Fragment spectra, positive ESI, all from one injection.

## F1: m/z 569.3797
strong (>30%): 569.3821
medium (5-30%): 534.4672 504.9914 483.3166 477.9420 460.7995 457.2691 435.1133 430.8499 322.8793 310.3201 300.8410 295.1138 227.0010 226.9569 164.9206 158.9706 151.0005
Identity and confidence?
Best ion formula, uncertain: C33H54NaO6+. This ion alone may not settle the call. Much of the strong signal is not assigned to this ion. Retention 9.7 min.

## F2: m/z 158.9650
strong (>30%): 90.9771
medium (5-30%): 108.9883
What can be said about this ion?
Likely salt cluster ion: C2H2O4Na3+. Estimated probability 0.97. Retention 9.8 min.

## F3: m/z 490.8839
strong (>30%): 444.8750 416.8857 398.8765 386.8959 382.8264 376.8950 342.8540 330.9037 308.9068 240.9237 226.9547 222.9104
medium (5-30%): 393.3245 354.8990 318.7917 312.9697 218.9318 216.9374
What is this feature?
Precursor loses CH2O2 to 444.8750, C2H2O3 to 416.8857. Formula: undetermined. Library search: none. Retention 9.8 min.

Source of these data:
Organism or sample type: Homo sapiens
MS platform: maXis
Preparation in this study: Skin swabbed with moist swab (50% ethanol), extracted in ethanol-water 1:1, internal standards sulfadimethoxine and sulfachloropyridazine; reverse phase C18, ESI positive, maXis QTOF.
This injection: material: facial skin swab; clinical group: healthy; method: C18 reverse phase, ESI positive, maXis; extract: ethanol-water 1:1
Data set: Shiseido skin samples
MassIVE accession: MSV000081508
